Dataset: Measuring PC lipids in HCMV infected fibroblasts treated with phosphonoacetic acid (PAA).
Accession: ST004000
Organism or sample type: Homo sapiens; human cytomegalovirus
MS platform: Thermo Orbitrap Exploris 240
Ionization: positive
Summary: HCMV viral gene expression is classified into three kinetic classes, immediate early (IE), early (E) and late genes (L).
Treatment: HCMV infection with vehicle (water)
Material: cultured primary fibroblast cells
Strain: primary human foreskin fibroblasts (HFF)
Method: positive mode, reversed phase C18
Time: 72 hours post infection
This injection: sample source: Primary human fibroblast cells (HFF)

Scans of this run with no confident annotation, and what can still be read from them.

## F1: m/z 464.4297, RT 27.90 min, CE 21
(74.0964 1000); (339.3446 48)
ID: Tentative composition C29H55N2O2+. What was isolated is the M+1 isotope of that ion.

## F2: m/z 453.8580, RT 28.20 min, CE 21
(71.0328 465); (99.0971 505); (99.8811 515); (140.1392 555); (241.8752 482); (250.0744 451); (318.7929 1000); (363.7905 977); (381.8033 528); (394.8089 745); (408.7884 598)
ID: Likely inorganic or metal-containing ion. The spectrum may be mixed.

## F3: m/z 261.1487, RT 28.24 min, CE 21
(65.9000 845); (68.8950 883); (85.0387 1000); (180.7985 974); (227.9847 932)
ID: Composition C16H21O3+; not identified further. Another ion of the same compound would help confirm this. Some main peaks are unassigned, so the spectrum may be mixed.

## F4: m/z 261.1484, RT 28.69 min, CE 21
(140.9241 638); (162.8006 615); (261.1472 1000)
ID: Composition C16H21O3+; not identified further. Another ion of the same compound would help confirm this.

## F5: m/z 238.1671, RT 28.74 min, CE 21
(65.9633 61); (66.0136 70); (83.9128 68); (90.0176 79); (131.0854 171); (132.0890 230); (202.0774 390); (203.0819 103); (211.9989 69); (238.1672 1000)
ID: Tentative composition C18H21+. What was isolated is the M+1 isotope of that ion.

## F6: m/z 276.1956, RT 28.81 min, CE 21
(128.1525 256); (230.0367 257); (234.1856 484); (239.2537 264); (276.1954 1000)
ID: Tentative composition C17H26NO2+.

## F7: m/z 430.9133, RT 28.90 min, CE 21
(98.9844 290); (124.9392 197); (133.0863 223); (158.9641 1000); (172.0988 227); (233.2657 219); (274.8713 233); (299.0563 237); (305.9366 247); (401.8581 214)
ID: Likely inorganic or metal-containing ion.

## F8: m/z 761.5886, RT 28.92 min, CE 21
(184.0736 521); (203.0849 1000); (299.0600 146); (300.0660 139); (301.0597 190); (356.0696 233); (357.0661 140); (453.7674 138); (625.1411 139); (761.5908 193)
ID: Probably PC 34:1, C42H82NO8P, as [M+H]+. What was isolated is the M+1 isotope of that ion. The spectrum may be mixed.

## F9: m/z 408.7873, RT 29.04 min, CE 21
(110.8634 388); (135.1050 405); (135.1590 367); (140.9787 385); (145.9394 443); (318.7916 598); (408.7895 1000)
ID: Likely inorganic or metal-containing ion.

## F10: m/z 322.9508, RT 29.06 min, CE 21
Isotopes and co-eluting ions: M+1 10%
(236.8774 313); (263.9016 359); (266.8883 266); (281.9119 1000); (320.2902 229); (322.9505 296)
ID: Likely inorganic or metal-containing ion.

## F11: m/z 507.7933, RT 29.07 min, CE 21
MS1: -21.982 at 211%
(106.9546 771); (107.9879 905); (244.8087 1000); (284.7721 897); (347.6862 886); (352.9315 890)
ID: Likely inorganic or metal-containing ion.

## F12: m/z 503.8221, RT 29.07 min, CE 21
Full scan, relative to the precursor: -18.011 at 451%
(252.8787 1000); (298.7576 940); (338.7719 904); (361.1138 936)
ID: Likely inorganic or metal-containing ion.

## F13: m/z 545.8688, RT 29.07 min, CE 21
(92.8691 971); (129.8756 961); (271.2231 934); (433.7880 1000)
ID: Likely inorganic or metal-containing ion.

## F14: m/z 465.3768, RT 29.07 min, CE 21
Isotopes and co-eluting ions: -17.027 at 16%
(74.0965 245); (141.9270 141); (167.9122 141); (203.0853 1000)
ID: Tentative composition C28H50NO4+. What was isolated is the M+1 isotope of that ion.

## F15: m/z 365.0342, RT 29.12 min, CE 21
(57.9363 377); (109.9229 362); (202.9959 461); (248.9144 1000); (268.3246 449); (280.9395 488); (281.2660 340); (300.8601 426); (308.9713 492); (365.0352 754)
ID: Likely inorganic or metal-containing ion.

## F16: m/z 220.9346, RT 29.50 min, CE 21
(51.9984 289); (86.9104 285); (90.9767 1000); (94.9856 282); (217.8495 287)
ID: Likely inorganic or metal-containing ion. The spectrum may be mixed.

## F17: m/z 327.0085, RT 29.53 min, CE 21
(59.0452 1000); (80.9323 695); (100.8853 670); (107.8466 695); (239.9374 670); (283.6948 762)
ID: Likely inorganic or metal-containing ion.

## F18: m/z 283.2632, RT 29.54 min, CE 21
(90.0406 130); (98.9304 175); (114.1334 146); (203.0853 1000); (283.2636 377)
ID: Tentative composition C18H35O2+. Some main peaks are unassigned, so the spectrum may be mixed. The spectrum may be mixed.

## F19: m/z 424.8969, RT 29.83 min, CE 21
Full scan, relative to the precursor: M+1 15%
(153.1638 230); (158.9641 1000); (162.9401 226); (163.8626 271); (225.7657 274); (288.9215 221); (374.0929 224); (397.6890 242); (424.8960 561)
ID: Likely inorganic or metal-containing ion.

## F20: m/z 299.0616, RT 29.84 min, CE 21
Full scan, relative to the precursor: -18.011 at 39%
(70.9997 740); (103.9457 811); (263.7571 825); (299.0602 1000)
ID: Tentative composition C20H12OP+. May be an in-source fragment.

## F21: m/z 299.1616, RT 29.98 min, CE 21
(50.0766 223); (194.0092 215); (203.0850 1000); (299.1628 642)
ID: Tentative composition C17H24NaO3+. Another ion of the same compound would help confirm this. The spectrum may be mixed.
